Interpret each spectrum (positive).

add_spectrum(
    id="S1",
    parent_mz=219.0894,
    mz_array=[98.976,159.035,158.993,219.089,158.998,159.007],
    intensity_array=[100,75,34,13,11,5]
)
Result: Likely metal adduct ion. Estimated probability 0.71. RT 5 s.

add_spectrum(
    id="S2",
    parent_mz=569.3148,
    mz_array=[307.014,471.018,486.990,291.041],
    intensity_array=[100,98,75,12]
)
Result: Ion formula probably C24H50NaO13+. This ion alone may not settle the call. RT 22 s.

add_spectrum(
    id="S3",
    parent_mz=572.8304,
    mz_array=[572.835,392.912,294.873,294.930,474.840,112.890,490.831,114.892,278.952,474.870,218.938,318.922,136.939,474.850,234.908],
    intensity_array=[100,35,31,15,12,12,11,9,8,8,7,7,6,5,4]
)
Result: Likely inorganic or metal-containing ion. Estimated probability 0.65. RT 24 s.

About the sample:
Run details: run type: pooled QC; method: positive mode
Data set: Metabolomics Workbench ST000671 - GNPS - LCR/HCR rat mitochondrial study
Repository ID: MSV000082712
